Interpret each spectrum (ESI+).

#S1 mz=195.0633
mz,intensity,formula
58.0657,5,
79.0544,6,C6H7+ (C2H5NaO4 lost)
89.0598,29,C4H9O2+ (C4H3NaO2 lost)
93.0700,12,C7H9+ (CH3NaO4 lost)
95.0492,12,C6H7O+ (C2H5NaO3 lost)
107.0491,20,C7H7O+ (CH5NaO3 lost)
107.0855,11,
109.0648,6,C7H9O+ (CH3NaO3 lost)
121.0646,5,C8H9O+ (H3NaO3 lost)
125.0596,8,C7H9O2+ (CH3NaO2 lost)
131.0853,5,
133.0857,7,
135.0441,30,C8H7O2+ (H5NaO2 lost)
135.0803,18,
137.0598,6,C8H9O2+ (H3NaO2 lost)
149.0599,5,
149.0962,18,
152.0708,7,
153.0910,8,
172.9770,5,
177.0909,10,
195.0629,100,C8H12NaO4+ precursor
-> Ion formula probably C8H12NaO4+. A better scan would help confirm this. Eluted at 1.4 min.

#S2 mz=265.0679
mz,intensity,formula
81.0701,2,C6H9+ (C5H5NaO6 lost)
87.0442,1,C4H7O2+ (C7H7NaO4 lost)
93.0698,2,C7H9+ (C4H5NaO6 lost)
95.0493,1,C6H7O+ (C5H7NaO5 lost)
97.0646,1,C6H9O+ (C5H5NaO5 lost)
99.0440,2,C5H7O2+ (C6H7NaO4 lost)
107.0857,1,C8H11+ (C3H3NaO6 lost)
109.0646,2,C7H9O+ (C4H5NaO5 lost)
121.1011,2,
125.0597,1,C7H9O2+ (C4H5NaO4 lost)
127.0756,1,C7H11O2+ (C4H3NaO4 lost)
137.0599,5,C8H9O2+ (C3H5NaO4 lost)
149.0965,3,
155.0702,2,C8H11O3+ (C3H3NaO3 lost)
173.0808,2,C8H13O4+ (C3HNaO2 lost)
183.1016,2,
223.0943,1,
225.0746,1,
225.1099,5,
229.1067,1,
235.0570,1,C10H12NaO5+ (CH2O lost)
265.0681,100,C11H14NaO6+ precursor
-> Likely formula C11H14O6 ([M+Na]+, ion C11H14NaO6+). Eluted at 1.4 min.

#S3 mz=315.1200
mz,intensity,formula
87.0442,32,C4H7O2+
105.0336,16,C7H5O+ benzoyl
131.0703,2,
149.0598,100,C9H9O2+ (piece *CCOC(=O)c1ccccc1)
150.0632,10,
175.0966,8,
263.1489,2,
-> Likely Diethylene glycol dibenzoate, O=C(OCCOCCOC(=O)c1ccccc1)c1ccccc1 (C18H18O5, [M+H]+). Eluted at 1.3 min.
Ranked candidates for C18H18O5 [M+H]+: Diethylene glycol dibenzoate, O=C(OCCOCCOC(=O)c1ccccc1)c1ccccc1: 0.82 | other: 0.18

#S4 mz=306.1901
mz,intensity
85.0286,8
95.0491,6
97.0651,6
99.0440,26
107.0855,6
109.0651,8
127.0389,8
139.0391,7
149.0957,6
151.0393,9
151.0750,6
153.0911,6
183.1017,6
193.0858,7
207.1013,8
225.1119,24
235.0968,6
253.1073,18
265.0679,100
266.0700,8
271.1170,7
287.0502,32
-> Ion formula probably C14H28NO6+. A better scan would help confirm this. Some main peaks are unassigned, so the spectrum may be mixed. Eluted at 1.4 min.

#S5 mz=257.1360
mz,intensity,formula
81.0700,4,C6H9+ (C5H13NaO5 lost)
95.0491,7,C6H7O+ (C5H15NaO4 lost)
99.0440,10,C5H7O2+ (C6H15NaO3 lost)
109.0647,5,C7H9O+ (C4H13NaO4 lost)
111.0442,7,C6H7O2+ (C5H15NaO3 lost)
111.0803,5,C7H11O+ (C4H11NaO4 lost)
123.0804,6,
151.0749,5,C9H11O2+ (C2H11NaO3 lost)
153.0909,5,C9H13O2+ (C2H9NaO3 lost)
169.0857,4,C9H13O3+ (C2H9NaO2 lost)
175.0755,4,
179.0706,5,
193.0856,6,
195.1017,4,
211.0276,4,
221.0815,7,
221.1174,4,
229.0389,6,
235.0557,11,
239.0920,6,
239.1263,15,C11H20NaO4+ (H2O lost)
257.1358,100,C11H22NaO5+ precursor
-> Ion formula probably C11H22NaO5+. Eluted at 1.4 min.

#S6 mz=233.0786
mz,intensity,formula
57.0340,28,C3H5O+ (C8H9NaO3 lost)
81.0701,39,C6H9+ (C5H5NaO4 lost)
95.0491,36,C6H7O+ (C5H7NaO3 lost)
99.0440,36,C5H7O2+ (C6H7NaO2 lost)
99.0804,20,C6H11O+ (C5H3NaO3 lost)
109.0651,16,C7H9O+ (C4H5NaO3 lost)
113.0599,17,C6H9O2+ (C5H5NaO2 lost)
117.0546,69,C5H9O3+ (C6H5NaO lost)
137.0594,16,C8H9O2+ (C3H5NaO2 lost)
139.0755,16,C8H11O2+ (C3H3NaO2 lost)
151.0752,31,C9H11O2+ (C2H3NaO2 lost)
151.1115,16,
153.0910,55,C9H13O2+ (C2HNaO2 lost)
155.0701,15,C8H11O3+ (C3H3NaO lost)
169.0856,16,C9H13O3+ (C2HNaO lost)
179.0705,18,C10H11O3+ (CH3NaO lost)
179.1067,22,
181.0859,100,C10H13O3+ (CHNaO lost)
181.1214,16,
197.0808,22,C10H13O4+ (CHNa lost)
199.0965,59,
233.0787,50,C11H14NaO4+ precursor
-> Likely formula C11H14O4 ([M+Na]+, ion C11H14NaO4+). Eluted at 1.4 min.

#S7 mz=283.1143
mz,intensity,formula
87.0443,1,C4H7O2+ (C8H13NaO4 lost)
89.0598,8,C4H9O2+ (C8H11NaO4 lost)
95.0493,3,C6H7O+ (C6H13NaO5 lost)
99.0441,5,C5H7O2+ (C7H13NaO4 lost)
109.0650,3,C7H9O+ (C5H11NaO5 lost)
111.0806,2,C7H11O+ (C5H9NaO5 lost)
133.0860,4,C6H13O3+ (C6H7NaO3 lost)
137.0594,2,C8H9O2+ (C4H11NaO4 lost)
139.0758,2,C8H11O2+ (C4H9NaO4 lost)
163.0751,1,C10H11O2+ (C2H9NaO4 lost)
183.1003,2,C8H16NaO3+ (C4H4O3 lost)
184.0972,2,
207.1012,1,C12H15O3+ (H5NaO3 lost)
212.0919,2,
225.0738,2,C9H14NaO5+ (C3H6O lost)
225.1112,3,
239.1488,2,
243.0547,2,
262.0592,3,
265.1058,5,C12H18NaO5+ (H2O lost)
265.1415,5,
283.1150,100,C12H20NaO6+ precursor
-> Ion formula probably C12H20NaO6+. A better scan would help confirm this. Eluted at 1.4 min.

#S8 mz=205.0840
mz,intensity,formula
60.0449,8,
81.0701,7,C6H9+ (C4H5NaO3 lost)
93.0699,16,C7H9+ (C3H5NaO3 lost)
95.0491,5,C6H7O+ (C4H7NaO2 lost)
99.0440,5,C5H7O2+ (C5H7NaO lost)
107.0855,6,C8H11+ (C2H3NaO3 lost)
109.0648,7,C7H9O+ (C3H5NaO2 lost)
111.0806,9,C7H11O+ (C3H3NaO2 lost)
123.0803,14,
127.0754,6,C7H11O2+ (C3H3NaO lost)
135.0804,8,C9H11O+ (CH3NaO2 lost)
141.0907,9,C8H13O2+ (C2HNaO lost)
147.0417,98,C7H8NaO2+ (C3H6O lost)
148.0453,10,
151.0754,11,C9H11O2+ (CH3NaO lost)
153.0912,8,C9H13O2+ (CHNaO lost)
163.0753,6,C10H11O2+ (H3NaO lost)
163.9409,8,
169.0860,20,C9H13O3+ (CHNa lost)
171.1018,8,
187.0969,11,
205.0836,100,C10H14NaO3+ precursor
-> Ion formula probably C10H14NaO3+. Eluted at 1.4 min.
Ranked candidates for C10H14O3 [M+Na]+: 2,2,6-trimethyl-7,7a-dihydro-3aH-1,3-benzodioxol-4-one, CC1=CC(=O)C2OC(C)(C)OC2C1: 0.05 | 2,2-dimethyl-4,4a,8,8a-tetrahydro-1,3-benzodioxin-5-one, CC1(C)OCC2C(=O)C=CCC2O1: 0.04 | 2,2,3a-trimethyl-4,7a-dihydro-1,3-benzodioxol-5-one, CC1(C)OC2C=CC(=O)CC2(C)O1: 0.03 | other: 0.88

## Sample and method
Organism: Homo sapiens
Acquired on: Q Exactive
Study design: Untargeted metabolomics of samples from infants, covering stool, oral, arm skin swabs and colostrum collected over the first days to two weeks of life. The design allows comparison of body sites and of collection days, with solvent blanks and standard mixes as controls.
Time: day 5
Method: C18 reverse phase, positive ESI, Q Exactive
Extract: ethanol-water (9:1)
Material: arm skin swab
